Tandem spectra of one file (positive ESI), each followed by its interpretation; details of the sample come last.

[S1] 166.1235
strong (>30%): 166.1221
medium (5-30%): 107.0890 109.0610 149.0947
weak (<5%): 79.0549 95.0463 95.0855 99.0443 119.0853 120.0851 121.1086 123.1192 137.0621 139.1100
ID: The ion is C10H16NO+. It comes off at 2.7 min.

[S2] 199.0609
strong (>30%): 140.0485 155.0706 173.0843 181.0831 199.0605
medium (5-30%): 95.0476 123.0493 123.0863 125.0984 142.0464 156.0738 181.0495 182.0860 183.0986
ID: The ion is C9H11O5+. Some main peaks are unassigned, so the spectrum may be mixed. It comes off at 1.8 min.

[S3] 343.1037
strong (>30%): 163.0765 [C10H11O2+] 165.0569 177.0554 [C10H9O3+] 181.0489 [C9H9O4+] 193.0491 [C10H9O4+] 327.0884
medium (5-30%): 105.0349 [C7H5O+] 123.0471 175.1133 [C12H15O+] 211.0815 [C7H15O7+] 283.1717 299.0837 341.1716 341.1959
ID: Ion C15H19O9+, likely [M+H]+ of C15H18O9; structure open. This scan alone may not settle the call. It comes off at 2.2 min.

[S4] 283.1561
strong (>30%): 89.0602 [C4H9O2+] 133.0861 [C6H13O3+] 177.1129 [C8H17O4+] 283.1562 [C15H23O5+ precursor]
medium (5-30%): 178.1158 195.1238 [C8H19O5+ (C7H4 lost)] 239.1492 265.1397 274.0700
weak (<5%): 93.0685 225.1121 [C12H17O4+ (C3H6O lost)] 265.1100 266.1471 281.1551
ID: Best ion formula, uncertain: C15H23O5+. This scan alone may not settle the call. It comes off at 2.0 min.

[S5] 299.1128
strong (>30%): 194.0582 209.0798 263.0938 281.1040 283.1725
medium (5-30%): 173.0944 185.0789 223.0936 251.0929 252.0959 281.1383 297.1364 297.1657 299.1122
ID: Best ion formula, uncertain: C14H19O7+. Another ion of the same compound would help confirm this. It comes off at 2.4 min.

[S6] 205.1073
strong (>30%): 123.0806 [C8H11O+ (CH6O4 lost)] 151.0760 [C9H11O2+ (3 H2O lost)] 169.0878 187.0966 [C9H15O4+ (H2O lost)]
medium (5-30%): 95.0899 124.0826 141.0918 [C8H13O2+ (CH2O2 + H2O lost)] 188.0990 205.1072 [C9H17O5+ precursor]
weak (<5%): 99.0836 105.0704 [C8H9+] 151.1041 152.0959 170.1264
ID: Ion C9H17O5+, likely [M+H]+ of C9H16O5; structure open. This scan alone may not settle the call. It comes off at 2.0 min.

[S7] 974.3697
strong (>30%): 185.0816 [C9H13O4+] 496.2006 501.1573 [C29H25O8+]
medium (5-30%): 170.0578 186.0849 209.0800 [C11H13O4+] 227.0893 251.0893 281.0958 [C21H13O+] 299.1146 [C14H19O7+] 317.1223 [C14H21O8+] 347.1321 348.1343 479.1739
ID: Tentatively Kelampayoside A, COc1cc(OC2OC(COC3OCC(O)(CO)C3O)C(O)C(O)C2O)cc(OC)c1OC or a related isomer (C20H30O13, [2M+NH4]+). Another ion of the same compound would help confirm this. It comes off at 2.4 min.

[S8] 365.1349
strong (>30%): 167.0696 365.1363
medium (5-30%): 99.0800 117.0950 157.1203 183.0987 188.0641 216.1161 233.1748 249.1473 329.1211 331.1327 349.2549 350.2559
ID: The ion is C20H22NaO5+. Another ion of the same compound would help confirm this. It comes off at 1.5 min.

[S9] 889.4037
strong (>30%): 265.1435 [C15H21O4+]
medium (5-30%): 247.1351 [C15H19O3+] 266.1468 283.1519 445.2065 [C21H33O10+]
weak (<5%): 193.0852 [C11H13O3+] 211.1079 217.1212 229.1233 267.1469 427.2034 446.2160
ID: Best ion formula, uncertain: C42H65O20+. It comes off at 2.6 min.

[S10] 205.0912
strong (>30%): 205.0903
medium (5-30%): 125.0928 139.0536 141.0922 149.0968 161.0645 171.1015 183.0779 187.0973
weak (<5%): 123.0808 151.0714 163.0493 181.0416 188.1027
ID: By mass alone: 141.0922 C8H13O2+. It comes off at 2.5 min.

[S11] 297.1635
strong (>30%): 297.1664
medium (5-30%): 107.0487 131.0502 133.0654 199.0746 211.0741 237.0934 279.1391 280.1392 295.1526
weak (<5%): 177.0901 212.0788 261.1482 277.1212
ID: Losses from the precursor: NH3 to 280.1392. It comes off at 2.7 min.

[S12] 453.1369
strong (>30%): 291.0865 [C15H15O6+]
medium (5-30%): 123.0451 [C7H7O2+] 139.0392 [C7H7O3+] 147.0482 165.0598 205.0517 [C11H9O4+] 207.0672 [C11H11O4+] 209.0707 225.1172 226.1067 267.1166 267.1612 292.0933 [C15H16O6+•] 337.1074 [C20H17O5+]
ID: Ion C21H25O11+, likely [M+H]+ of C21H24O11; structure open. Likely class: Flavonoids. It comes off at 1.6 min.
Candidates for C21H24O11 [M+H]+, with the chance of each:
- Catechin 7-O-glucopyranoside, OCC1OC(Oc2cc(O)c3c(c2)OC(c2ccc(O)c(O)c2)C(O)C3)C(O)C(O)C1O: 19%
- Catechin 3-O-glucose, OCC1OC(OC2Cc3c(O)cc(O)cc3OC2c2ccc(O)c(O)c2)C(O)C(O)C1O: 18%
- Catechin-5-O-glucoside, OCC1OC(Oc2cc(O)cc3c2CC(O)C(c2ccc(O)c(O)c2)O3)C(O)C(O)C1O: 9%
- OCC1OC(Oc2cc(O)c3c(c2)OC(c2cc(O)cc(O)c2)C(O)C3)C(O)C(O)C1O: 4%
- something else: 50%

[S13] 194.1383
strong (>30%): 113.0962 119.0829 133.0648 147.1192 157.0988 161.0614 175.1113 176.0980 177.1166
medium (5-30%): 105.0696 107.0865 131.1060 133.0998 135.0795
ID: Best ion formula, uncertain: C8H20NO4+. Another ion of the same compound would help confirm this. Some main peaks are unassigned, so the spectrum may be mixed. It comes off at 2.7 min.

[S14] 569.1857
strong (>30%): 181.0495 [C9H9O4+]
medium (5-30%): 182.0529 199.0596 [C9H11O5+] 283.1520 325.0906 [C15H17O8+] 343.1025 [C15H19O9+]
weak (<5%): 267.1604 [C15H23O4+] 281.1425 309.1270 311.1499 313.1642 323.1454 [C24H19O+] 325.1626 344.1055
ID: Ion C26H33O14+, likely [M+H]+ of C26H32O14; structure open. Likely class: Tannins. It comes off at 2.6 min.

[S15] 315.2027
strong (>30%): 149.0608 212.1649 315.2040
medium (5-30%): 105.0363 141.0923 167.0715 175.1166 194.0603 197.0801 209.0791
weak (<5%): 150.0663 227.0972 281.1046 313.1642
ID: Formula candidates: C14H27N4O4+ (score 0.75, explains 51%). If right, neutral C14H26N4O4, [M+H]+. Assuming C14H27N4O4+: fragments: 212.1649 C12H22NO2+, 167.0715 C9H11O3+, 149.0608 C9H9O2+, 141.0923 C8H13O2+. It comes off at 2.4 min.

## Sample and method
Study organism: Homo sapiens
Instrument: maXis
Preparation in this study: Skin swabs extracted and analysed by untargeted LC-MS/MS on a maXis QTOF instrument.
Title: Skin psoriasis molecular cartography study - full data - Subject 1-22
